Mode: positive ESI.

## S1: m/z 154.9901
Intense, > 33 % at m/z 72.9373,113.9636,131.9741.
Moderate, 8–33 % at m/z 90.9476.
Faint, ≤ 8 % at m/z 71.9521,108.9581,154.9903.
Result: Likely inorganic or metal-containing ion. (p = 0.80). Retention time: 1.6 min.

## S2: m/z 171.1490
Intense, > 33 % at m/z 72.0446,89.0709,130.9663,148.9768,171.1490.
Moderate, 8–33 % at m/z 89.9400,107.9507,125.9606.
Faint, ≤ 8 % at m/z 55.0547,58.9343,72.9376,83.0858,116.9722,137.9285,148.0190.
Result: Ion formula probably C9H19N2O+. Some main peaks are unassigned, so the spectrum may be mixed. Retention time: 1.6 min.

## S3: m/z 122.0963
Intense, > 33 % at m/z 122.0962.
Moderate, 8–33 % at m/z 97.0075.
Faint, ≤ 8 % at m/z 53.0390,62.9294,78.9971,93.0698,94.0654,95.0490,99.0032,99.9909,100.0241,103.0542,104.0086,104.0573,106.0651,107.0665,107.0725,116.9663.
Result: Ion formula probably C8H12N+. Retention time: 1.7 min.

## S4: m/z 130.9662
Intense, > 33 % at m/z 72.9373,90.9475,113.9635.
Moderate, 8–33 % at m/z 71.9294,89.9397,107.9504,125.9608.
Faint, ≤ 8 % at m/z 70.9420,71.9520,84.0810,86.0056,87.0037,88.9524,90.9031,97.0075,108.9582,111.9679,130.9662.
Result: Likely inorganic or metal-containing ion. (p = 0.80). Retention time: 1.8 min.

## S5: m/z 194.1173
Intense, > 33 % at m/z 135.0437 [C8H7O2+ (C3H9N lost)],194.1172 [C11H16NO2+ (precursor)].
Moderate, 8–33 % at m/z 58.0655 [C3H8N+].
Faint, ≤ 8 % at m/z 59.0731,60.0696,107.0488 [C7H7O+ (C4H9NO lost)],111.9684,130.9892,136.0470.
Result: [M]+ of C11H16NO2; best candidate, uncertain: (4-carboxyphenyl)methyl-trimethylazanium, C[N+](C)(C)Cc1ccc(C(=O)O)cc1. (p = 0.58). Retention time: 1.8 min.
Structure candidates for C11H16NO2 [M]+, most likely first: (4-carboxyphenyl)methyl-trimethylazanium, C[N+](C)(C)Cc1ccc(C(=O)O)cc1 0.58 | (3-carboxyphenyl)methyl-trimethylazanium, C[N+](C)(C)Cc1cccc(C(=O)O)c1 0.06 | something else 0.36

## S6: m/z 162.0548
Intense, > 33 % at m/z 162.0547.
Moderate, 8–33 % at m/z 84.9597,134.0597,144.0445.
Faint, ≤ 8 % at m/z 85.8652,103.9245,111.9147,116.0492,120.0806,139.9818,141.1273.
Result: Ion formula probably C9H8NO2+. Retention time: 1.8 min.

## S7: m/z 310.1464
Intense, > 33 % at m/z 146.0267 [C5H8NO2S+],310.1459 [C16H24NO3S+ (precursor)].
Moderate, 8–33 % at m/z 100.0213 [C4H6NS+].
Faint, ≤ 8 % at m/z 94.1209,182.9417,211.9120,273.1600.
Result: Ion formula probably C16H24NO3S+. A better scan would help confirm this. (p = 0.80). Retention time: 1.9 min.
Structure candidates for C16H23NO3S [M+H]+, most likely first: CCC(C)(C)c1ccc(OCC2NC(C(=O)O)CS2)cc1 0.19 | Cc1ccc(C(C)(C)C)c(OCC2NC(C(=O)O)CS2)c1 0.08 | something else 0.73

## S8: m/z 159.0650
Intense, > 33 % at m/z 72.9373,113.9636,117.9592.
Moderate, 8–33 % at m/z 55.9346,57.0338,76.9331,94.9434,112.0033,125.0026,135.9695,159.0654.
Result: Ion formula probably C7H11O4+. This spectrum alone may not be enough to confirm it. Some main peaks are unassigned, so the spectrum may be mixed. Retention time: 1.9 min.

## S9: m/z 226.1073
Intense, > 33 % at m/z 126.0549 [C6H8NO2+],157.0606,226.1077 [C11H16NO4+ (precursor)].
Moderate, 8–33 % at m/z 55.0546 [C4H7+],101.0594 [C5H9O2+].
Faint, ≤ 8 % at m/z 50.0151,83.0491 [C5H7O+],97.0282 [C5H5O2+],164.0439.
Result: Ion formula probably C11H16NO4+. (p = 0.63). Retention time: 1.9 min.
Structure candidates for C11H15NO4 [M+H]+, most likely first: 5-(3-hydroxy-2-methyl-4-oxo-1-pyridinyl)pentanoic acid, Cc1c(O)c(=O)ccn1CCCCC(=O)O 0.35 | something else 0.65

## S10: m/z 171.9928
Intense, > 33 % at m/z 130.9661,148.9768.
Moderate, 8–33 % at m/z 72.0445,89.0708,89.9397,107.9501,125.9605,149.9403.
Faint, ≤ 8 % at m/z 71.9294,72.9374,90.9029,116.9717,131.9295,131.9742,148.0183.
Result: Likely inorganic or metal-containing ion. (p = 0.80). Retention time: 2.0 min.

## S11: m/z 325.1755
Intense, > 33 % at m/z 207.1124 [C11H15N2O2+],325.1754 [C16H25N2O5+ (precursor)].
Moderate, 8–33 % at m/z 306.2069.
Faint, ≤ 8 % at m/z 55.0546 [C4H7+],82.9857,138.1368,264.2827.
Result: Ion formula probably C16H25N2O5+. A better scan would help confirm this. (p = 0.74). Retention time: 2.0 min.
Structure candidates for C16H24N2O5 [M+H]+, most likely first: COc1ccnc(N(CCCCC(=O)O)C(=O)OC(C)(C)C)c1 0.15 | something else 0.85

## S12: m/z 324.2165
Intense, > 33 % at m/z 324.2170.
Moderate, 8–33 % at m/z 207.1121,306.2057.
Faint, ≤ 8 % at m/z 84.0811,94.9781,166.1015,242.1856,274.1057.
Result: Ion formula probably C18H30NO4+. A better scan would help confirm this. Retention time: 2.0 min.

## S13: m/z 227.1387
Intense, > 33 % at m/z 157.0605 [C6H9N2O3+ (C5H10 lost)].
Moderate, 8–33 % at m/z 97.0281 [C5H5O2+],101.0597 [C5H9O2+],126.0549 [C6H8NO2+].
Faint, ≤ 8 % at m/z 55.0546 [C4H7+],86.0598,111.0038,114.0550,129.0658 [C5H9N2O2+ (C6H10O lost)],132.0658 [C5H10NO3+ (C6H9N lost)],162.8548,227.1396 [C11H19N2O3+ (precursor)].
Result: [M+H]+ of C11H18N2O3; best candidate, uncertain: pentobarbital, CCCC(C)C1(CC)C(=O)NC(=O)NC1=O. (p = 0.62). Retention time: 2.1 min.
Structure candidates for C11H18N2O3 [M+H]+, most likely first: pentobarbital, CCCC(C)C1(CC)C(=O)NC(=O)NC1=O 0.62 | Amobarbital, CCC1(CCC(C)C)C(=O)N=C(O)NC1=O 0.14 | 5-ethyl-5-pentan-3-yl-1,3-diazinane-2,4,6-trione, CCC(CC)C1(CC)C(=O)NC(=O)NC1=O 0.08 | something else 0.16

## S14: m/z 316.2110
Intense, > 33 % at m/z 102.0911 [C5H12NO+].
Moderate, 8–33 % at m/z 123.1168 [C9H15+],316.2117 [C16H30NO5+ (precursor)].
Faint, ≤ 8 % at m/z 70.0232,103.0937,123.0415,125.8969.
Result: C16H30NO5+; most likely C16H29NO5 as [M+H]+. No structure assigned. Likely class: Fatty Acyls. (p = 0.89). Retention time: 2.1 min.
Structure candidates for C16H29NO5 [M+H]+, most likely first: COC(=O)CCC(=O)OCCN1C(C)(C)CC(O)CC1(C)C 0.11 | CC1(C)CC(OC(=O)CCCC(=O)O)CC(C)(C)N1CCO (in silico) 0.03 | COC(=O)CCC(=O)OC1CC(C)(C)N(CCO)C(C)(C)C1 (in silico) 0.03 | something else 0.83

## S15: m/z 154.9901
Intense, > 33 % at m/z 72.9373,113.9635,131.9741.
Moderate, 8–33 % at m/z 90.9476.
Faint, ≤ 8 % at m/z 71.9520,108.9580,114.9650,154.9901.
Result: Likely inorganic or metal-containing ion. (p = 0.80). Retention time: 2.1 min.

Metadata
Sample origin: Rattus norvegicus
Acquired on: Q Exactive
Sample metadata: setting: site MI; material: cecum; extract: 50% MeOH; method: C18 reverse phase, positive mode, Q Exactive
Title: CMI - SEED - Cecum Metabolomics
